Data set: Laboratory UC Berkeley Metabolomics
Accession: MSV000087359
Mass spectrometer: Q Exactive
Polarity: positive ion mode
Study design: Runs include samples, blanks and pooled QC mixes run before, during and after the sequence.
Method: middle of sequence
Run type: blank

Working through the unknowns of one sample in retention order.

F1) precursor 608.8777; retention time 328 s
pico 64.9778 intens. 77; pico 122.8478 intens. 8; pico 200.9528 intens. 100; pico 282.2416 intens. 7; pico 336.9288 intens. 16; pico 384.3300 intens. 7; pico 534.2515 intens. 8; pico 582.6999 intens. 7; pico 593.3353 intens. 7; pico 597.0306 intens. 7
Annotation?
Reads as inorganic or metal-containing ion. Estimated probability 0.80.

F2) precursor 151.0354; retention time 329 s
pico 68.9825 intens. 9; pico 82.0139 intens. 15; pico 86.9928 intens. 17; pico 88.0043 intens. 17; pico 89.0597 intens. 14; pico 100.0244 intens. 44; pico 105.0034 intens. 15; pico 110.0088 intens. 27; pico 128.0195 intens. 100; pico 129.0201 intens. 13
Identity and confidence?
Probably not a sample metabolite as such: magnesium adduct ion, MgC5H7N2O2+. Estimated probability 0.79.

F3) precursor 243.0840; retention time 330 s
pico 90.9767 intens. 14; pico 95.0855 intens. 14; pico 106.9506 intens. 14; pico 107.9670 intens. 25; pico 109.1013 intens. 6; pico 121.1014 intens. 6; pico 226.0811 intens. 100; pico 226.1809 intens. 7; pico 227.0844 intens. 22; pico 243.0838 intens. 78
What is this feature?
Ranked ion formulas (unconfirmed): C15H15OS+, score 0.82. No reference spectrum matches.

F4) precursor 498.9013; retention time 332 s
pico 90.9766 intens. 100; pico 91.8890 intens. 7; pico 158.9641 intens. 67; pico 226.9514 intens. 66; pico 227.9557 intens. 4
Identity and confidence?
Probably not a sample metabolite as such: salt cluster ion, C7H3O10F6Na6+. Estimated probability 0.96.

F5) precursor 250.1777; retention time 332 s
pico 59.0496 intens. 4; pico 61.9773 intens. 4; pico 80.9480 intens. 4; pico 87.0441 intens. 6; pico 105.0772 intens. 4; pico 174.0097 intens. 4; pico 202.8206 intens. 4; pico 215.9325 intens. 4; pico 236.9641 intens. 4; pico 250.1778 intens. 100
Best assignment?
Ion formula C13H25NNaO2+; adduct and structure open. Another ion of the same compound would help confirm this.

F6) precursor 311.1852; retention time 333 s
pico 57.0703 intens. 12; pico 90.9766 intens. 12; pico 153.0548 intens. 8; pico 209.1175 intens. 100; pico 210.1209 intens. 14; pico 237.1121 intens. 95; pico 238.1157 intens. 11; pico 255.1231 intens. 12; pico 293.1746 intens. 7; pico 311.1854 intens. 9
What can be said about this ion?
Likely formula C17H26O5 ([M+H]+, ion C17H27O5+). Estimated probability 0.80.
Fragment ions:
- m/z 57.0703 C4H9+
- m/z 153.0548 C8H9O3+ loss of C9H18O2
- m/z 209.1175 C12H17O3+ loss of C5H10O2
- m/z 237.1121 C13H17O4+ loss of C4H10O
- m/z 255.1231 C13H19O5+ loss of C4H8
- m/z 293.1746 C17H25O4+ loss of H2O
- m/z 311.1854 precursor

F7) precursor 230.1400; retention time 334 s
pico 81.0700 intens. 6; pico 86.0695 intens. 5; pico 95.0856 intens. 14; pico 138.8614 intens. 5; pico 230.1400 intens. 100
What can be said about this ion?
Likely formula C12H15N5 ([M+H]+, ion C12H16N5+). Estimated probability 0.78.
Chance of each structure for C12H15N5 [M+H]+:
- CC1CCCCC12N=C(N)C(C(C#N)C#N)=N2, p=0.14
- something else, p=0.86
Fragment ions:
- m/z 81.0700 C6H9+ loss of C6H7N5
- m/z 95.0856 C7H11+ loss of C5H5N5
- m/z 230.1400 precursor

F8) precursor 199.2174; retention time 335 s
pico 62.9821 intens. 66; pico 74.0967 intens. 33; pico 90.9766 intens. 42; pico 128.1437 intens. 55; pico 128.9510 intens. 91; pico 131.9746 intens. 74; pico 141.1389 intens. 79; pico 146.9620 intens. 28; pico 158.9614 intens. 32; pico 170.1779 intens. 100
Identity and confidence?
Fragments with one fitting formula: 141.1389 C8H17N2+, 128.1437 C8H18N+, 74.0967 C4H12N+. No confident formula. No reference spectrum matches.

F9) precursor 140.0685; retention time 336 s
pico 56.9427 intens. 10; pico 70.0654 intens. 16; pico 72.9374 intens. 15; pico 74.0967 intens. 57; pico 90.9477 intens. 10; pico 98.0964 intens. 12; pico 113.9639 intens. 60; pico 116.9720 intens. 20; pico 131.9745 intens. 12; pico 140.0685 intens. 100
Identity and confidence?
Fragments with one fitting formula: 70.0654 C4H8N+. Often a marker: 70.0654 (proline immonium); isomers are possible. No confident formula. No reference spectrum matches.

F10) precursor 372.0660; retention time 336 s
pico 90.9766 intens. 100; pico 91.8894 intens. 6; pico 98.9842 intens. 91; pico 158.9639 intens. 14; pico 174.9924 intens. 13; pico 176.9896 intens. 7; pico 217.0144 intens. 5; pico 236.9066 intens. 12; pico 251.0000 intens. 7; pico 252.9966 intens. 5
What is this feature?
Reads as inorganic or metal-containing ion. Estimated probability 0.80.

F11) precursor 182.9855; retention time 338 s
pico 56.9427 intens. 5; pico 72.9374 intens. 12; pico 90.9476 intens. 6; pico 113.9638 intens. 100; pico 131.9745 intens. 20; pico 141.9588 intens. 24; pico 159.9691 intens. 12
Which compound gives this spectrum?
Reads as inorganic or metal-containing ion. Estimated probability 0.80.

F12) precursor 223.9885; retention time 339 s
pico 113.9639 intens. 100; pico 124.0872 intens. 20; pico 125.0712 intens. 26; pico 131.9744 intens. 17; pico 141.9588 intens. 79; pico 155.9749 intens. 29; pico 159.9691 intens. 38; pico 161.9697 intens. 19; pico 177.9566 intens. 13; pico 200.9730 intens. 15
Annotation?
Reads as inorganic or metal-containing ion. Estimated probability 0.80.

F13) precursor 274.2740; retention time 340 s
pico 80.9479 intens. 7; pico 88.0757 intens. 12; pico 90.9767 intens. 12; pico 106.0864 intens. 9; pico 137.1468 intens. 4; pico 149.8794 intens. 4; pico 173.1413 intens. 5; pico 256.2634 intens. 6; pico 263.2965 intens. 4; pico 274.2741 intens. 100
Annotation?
Ion formula C16H36NO2+; adduct and structure open.

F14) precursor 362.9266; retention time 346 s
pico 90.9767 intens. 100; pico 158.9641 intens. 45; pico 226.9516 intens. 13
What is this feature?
Probably not a sample metabolite as such: salt cluster ion, C5H5O10Na6+. Estimated probability 0.94.

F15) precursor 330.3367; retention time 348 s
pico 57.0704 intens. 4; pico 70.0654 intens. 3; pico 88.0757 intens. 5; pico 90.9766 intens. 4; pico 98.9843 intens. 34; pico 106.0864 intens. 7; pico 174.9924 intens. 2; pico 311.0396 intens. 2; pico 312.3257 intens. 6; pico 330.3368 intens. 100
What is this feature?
Likely formula C20H40O2 ([M+NH4]+, ion C20H44NO2+).

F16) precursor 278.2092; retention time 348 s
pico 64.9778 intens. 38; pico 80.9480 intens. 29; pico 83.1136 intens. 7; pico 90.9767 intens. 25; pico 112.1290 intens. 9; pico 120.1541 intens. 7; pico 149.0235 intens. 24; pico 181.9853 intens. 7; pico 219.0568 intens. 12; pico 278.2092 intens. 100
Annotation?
Best ion formula, uncertain: C15H29NNaO2+. Another ion of the same compound would help confirm this.

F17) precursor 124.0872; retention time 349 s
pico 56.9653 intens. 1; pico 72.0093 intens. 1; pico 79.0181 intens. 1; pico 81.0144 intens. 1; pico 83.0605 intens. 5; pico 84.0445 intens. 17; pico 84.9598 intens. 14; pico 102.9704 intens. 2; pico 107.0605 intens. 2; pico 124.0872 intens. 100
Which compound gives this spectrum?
Best ion formula, uncertain: C6H10N3+. The call may need more than this one scan.

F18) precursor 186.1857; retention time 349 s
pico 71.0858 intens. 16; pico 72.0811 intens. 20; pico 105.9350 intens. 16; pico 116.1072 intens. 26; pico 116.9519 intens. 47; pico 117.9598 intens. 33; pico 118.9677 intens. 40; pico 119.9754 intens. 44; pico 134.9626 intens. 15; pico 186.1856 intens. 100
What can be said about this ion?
Likely formula C11H23NO ([M+H]+, ion C11H24NO+). Some main peaks are unassigned, so the spectrum may be mixed.

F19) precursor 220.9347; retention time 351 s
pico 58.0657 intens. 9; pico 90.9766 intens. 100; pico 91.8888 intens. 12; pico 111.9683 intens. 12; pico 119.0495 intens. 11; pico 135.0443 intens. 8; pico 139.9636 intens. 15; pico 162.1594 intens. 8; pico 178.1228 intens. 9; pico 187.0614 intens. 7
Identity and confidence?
Reads as inorganic or metal-containing ion. Estimated probability 0.80.

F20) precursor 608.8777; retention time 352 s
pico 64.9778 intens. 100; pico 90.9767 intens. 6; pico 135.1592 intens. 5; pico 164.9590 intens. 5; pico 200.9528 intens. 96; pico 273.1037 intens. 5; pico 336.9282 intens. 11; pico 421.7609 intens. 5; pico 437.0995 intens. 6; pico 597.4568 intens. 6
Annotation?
Reads as inorganic or metal-containing ion. Estimated probability 0.80.

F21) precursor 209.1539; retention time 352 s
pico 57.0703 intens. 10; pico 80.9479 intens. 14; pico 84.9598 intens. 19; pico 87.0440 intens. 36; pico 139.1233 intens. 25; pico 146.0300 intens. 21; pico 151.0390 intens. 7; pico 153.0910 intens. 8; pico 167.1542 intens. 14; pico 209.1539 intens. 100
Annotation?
Best ion formula, uncertain: C13H21O2+. This scan alone may not settle the call.

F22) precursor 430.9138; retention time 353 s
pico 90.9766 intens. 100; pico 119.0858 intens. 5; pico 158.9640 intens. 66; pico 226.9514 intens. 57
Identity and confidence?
Probably not a sample metabolite as such: salt cluster ion, C6H6O12Na7+. Estimated probability 0.84.

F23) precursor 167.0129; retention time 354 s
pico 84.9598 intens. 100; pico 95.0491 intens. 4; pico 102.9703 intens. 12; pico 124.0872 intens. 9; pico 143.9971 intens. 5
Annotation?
Reads as inorganic or metal-containing ion. Estimated probability 0.80.

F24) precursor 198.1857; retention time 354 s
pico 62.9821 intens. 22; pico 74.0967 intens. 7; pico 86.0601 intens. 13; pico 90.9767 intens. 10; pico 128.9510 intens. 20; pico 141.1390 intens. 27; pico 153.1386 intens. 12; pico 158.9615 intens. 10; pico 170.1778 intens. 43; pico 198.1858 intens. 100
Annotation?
Best ion formula, uncertain: C12H24NO+. The call may need more than this one scan. Some main peaks are unassigned, so the spectrum may be mixed.

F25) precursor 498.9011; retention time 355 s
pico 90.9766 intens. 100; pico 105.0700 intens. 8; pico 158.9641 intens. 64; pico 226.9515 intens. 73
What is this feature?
Probably not a sample metabolite as such: salt cluster ion, C7H3O10F6Na6+. Estimated probability 0.96.

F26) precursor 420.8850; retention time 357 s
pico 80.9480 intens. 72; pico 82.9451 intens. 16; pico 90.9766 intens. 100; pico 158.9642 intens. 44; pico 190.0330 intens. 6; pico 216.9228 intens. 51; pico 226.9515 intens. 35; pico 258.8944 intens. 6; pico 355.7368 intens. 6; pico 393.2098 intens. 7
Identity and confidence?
Reads as inorganic or metal-containing ion. Estimated probability 0.80.

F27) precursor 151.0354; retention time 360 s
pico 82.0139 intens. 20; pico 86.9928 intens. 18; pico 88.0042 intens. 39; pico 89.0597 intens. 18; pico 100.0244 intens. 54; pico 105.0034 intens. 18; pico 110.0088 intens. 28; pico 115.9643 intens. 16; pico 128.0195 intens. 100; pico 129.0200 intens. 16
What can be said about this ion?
Probably not a sample metabolite as such: magnesium adduct ion, MgC5H7N2O2+. This scan alone may not settle the call. Estimated probability 0.77.

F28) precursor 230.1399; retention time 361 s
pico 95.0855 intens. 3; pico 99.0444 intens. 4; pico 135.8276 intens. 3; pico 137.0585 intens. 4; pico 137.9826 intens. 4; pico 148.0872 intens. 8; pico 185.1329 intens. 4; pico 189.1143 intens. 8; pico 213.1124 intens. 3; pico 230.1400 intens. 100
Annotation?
Ion formula C12H16N5+; adduct and structure open. This scan alone may not settle the call.

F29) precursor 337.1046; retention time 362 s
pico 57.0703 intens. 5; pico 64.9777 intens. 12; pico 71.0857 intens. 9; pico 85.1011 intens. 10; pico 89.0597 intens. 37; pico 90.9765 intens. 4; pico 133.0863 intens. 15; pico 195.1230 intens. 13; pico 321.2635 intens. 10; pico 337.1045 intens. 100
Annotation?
Likely Diethylene glycol dibenzoate, O=C(OCCOCCOC(=O)c1ccccc1)c1ccccc1 (C18H18O5, [M+Na]+). Another ion of the same compound would help confirm this. Estimated probability 0.79.
Fragment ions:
- m/z 57.0703 C4H9+
- m/z 71.0857 C5H11+
- m/z 85.1011 C6H13+
- m/z 337.1045 precursor

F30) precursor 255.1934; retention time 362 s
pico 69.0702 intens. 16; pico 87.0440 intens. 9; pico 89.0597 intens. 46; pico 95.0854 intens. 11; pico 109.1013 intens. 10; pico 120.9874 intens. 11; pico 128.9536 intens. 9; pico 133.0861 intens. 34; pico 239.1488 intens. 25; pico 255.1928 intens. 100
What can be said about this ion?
[M+Na]+ of C13H28O3; best candidate, uncertain: 2-(2-nonoxyethoxy)ethanol, CCCCCCCCCOCCOCCO. Class: Organooxygen compounds. Another ion of the same compound would help confirm this. Estimated probability 0.52.
Fragment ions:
- m/z 69.0702 C5H9+ loss of C8H19NaO3
- m/z 87.0440 C4H7O2+ loss of C9H21NaO
- m/z 95.0854 C7H11+ loss of C6H17NaO3
- m/z 109.1013 C8H13+ loss of C5H15NaO3
- m/z 255.1928 precursor

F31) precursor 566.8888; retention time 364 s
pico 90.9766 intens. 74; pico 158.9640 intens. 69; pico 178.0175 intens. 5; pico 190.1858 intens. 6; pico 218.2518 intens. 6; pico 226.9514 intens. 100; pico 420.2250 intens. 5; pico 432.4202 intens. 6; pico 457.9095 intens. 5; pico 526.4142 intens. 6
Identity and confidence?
Reads as inorganic or metal-containing ion. Estimated probability 0.80.

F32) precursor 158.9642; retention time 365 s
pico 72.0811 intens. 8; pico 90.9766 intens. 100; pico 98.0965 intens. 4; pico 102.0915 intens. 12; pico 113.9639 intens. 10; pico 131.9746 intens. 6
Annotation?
Reads as inorganic or metal-containing ion. This scan alone may not settle the call. Estimated probability 0.78.

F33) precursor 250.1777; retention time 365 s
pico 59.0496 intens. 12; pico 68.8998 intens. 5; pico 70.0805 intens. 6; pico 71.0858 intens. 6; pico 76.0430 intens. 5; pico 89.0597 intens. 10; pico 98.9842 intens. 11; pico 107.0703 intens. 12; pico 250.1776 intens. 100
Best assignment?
Best ion formula, uncertain: C13H25NNaO2+. This scan alone may not settle the call. Estimated probability 0.70.
Chance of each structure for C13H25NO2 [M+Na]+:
- Cyprodenate, CN(C)CCOC(=O)CCC1CCCCC1, p=0.15
- something else, p=0.85
Fragment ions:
- m/z 59.0496 C3H7O+ loss of C10H18NNaO
- m/z 71.0858 C5H11+ loss of C8H14NNaO2
- m/z 250.1776 precursor

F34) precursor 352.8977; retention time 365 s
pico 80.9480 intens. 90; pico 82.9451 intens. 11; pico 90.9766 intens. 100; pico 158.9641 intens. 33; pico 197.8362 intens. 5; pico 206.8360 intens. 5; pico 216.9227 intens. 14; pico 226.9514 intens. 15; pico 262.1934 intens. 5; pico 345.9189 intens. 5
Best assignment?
Reads as inorganic or metal-containing ion. Estimated probability 0.80.
